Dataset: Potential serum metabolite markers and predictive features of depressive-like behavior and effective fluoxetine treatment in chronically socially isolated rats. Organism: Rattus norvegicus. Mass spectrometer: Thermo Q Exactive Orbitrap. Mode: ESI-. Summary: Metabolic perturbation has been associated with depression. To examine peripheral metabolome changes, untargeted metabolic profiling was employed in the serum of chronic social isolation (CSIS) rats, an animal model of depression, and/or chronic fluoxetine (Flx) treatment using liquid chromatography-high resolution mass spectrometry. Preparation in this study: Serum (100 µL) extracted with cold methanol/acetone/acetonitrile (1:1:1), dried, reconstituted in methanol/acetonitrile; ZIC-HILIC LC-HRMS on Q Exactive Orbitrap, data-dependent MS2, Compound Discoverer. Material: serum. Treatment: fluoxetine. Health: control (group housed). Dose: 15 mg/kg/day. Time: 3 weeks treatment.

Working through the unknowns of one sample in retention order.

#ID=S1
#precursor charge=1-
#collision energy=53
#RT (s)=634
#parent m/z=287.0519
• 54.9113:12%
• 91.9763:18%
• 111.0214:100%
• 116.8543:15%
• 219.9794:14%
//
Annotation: Likely inorganic or metal-containing ion.

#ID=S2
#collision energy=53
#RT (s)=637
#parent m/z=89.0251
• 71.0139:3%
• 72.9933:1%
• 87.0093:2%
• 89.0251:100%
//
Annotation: Likely formula C3H6O3 ([M-H]-, ion C3H5O3-).
Peaks: m/z 89.0251 C3H5O3- precursor | m/z 72.9933 C2HO3- | m/z 71.0139 C3H3O2-
Structure candidates for C3H6O3 [M-H]-, most likely first: Lactic acid, CC(O)C(=O)O: 17% | 1,1-dihydroxypropan-2-one, CC(=O)C(O)O: 8% | Dihydroxyacetone, O=C(CO)CO: 6% | prop-2-ene-1,1,2-triol, C=C(O)C(O)O: 5% | 3,3-dihydroxypropanal, O=CCC(O)O: 4% | none of these: 60%

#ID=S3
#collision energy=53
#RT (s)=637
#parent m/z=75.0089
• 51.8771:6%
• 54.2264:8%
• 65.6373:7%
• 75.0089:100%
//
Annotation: Best ion formula, uncertain: C2H3O3-. Possibly formed in the source.

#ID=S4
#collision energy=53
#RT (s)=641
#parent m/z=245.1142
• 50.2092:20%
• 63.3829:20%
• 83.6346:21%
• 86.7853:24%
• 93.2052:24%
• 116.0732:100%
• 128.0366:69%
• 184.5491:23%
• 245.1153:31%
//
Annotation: Ion formula C10H17N2O5-; adduct and structure open. A better scan would help confirm this.

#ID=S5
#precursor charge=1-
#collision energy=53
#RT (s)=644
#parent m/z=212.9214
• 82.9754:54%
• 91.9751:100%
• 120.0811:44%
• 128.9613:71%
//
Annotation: Likely inorganic or metal-containing ion.

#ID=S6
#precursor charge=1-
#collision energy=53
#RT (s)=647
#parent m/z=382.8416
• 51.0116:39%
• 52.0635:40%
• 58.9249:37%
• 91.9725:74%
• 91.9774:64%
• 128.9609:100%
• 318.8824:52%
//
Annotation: Likely inorganic or metal-containing ion.

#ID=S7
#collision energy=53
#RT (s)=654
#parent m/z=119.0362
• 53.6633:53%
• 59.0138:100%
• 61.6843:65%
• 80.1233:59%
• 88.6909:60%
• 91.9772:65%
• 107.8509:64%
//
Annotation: Best ion formula, uncertain: C5H3N4-. Some main peaks are unassigned, so the spectrum may be mixed. The spectrum may be mixed.

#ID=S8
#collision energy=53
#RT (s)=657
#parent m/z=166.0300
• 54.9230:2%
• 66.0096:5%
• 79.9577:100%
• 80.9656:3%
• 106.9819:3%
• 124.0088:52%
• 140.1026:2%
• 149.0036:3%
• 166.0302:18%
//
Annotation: [M-H]- of C3H9N3O3S; best candidate, uncertain: 2-carbamimidamidoethanesulfonic acid, N=C(N)NCCS(=O)(=O)O. Class: Organic sulfonic acids and derivatives.
Structure candidates for C3H9N3O3S [M-H]-, most likely first: 2-carbamimidamidoethanesulfonic acid, N=C(N)NCCS(=O)(=O)O: 51% | none of these: 49%

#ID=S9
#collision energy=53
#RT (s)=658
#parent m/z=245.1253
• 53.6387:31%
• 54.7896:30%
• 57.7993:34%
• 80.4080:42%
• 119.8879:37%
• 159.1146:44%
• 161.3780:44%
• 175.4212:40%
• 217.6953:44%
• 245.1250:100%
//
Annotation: Ion formula C9H17N4O4-; adduct and structure open. A better scan would help confirm this. Some main peaks are unassigned, so the spectrum may be mixed.

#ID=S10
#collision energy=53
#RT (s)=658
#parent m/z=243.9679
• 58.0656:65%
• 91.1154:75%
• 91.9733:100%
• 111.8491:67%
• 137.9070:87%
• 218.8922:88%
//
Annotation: Likely inorganic or metal-containing ion.

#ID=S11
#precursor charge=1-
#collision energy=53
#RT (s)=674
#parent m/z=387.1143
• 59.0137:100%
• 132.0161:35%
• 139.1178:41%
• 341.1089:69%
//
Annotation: Best ion formula, uncertain: C13H23O13-.
Peaks: m/z 341.1089 C12H21O11- | m/z 59.0137 C2H3O2-

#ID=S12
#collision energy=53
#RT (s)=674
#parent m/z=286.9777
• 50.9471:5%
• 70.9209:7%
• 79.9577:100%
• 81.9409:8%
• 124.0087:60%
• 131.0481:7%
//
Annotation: Likely inorganic or metal-containing ion.

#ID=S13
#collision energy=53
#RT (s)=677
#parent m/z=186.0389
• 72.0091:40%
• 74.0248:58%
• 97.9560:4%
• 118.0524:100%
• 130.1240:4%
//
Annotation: Unassigned.

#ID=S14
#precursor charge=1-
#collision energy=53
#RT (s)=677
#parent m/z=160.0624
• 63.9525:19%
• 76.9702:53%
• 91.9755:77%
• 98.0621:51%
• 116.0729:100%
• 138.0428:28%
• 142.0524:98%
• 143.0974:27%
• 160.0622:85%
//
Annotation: Precursor loses H2O to 142.0524, CO2 to 116.0729.

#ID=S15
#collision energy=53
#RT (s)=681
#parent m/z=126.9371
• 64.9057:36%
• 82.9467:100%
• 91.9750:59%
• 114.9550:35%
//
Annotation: Likely inorganic or metal-containing ion.
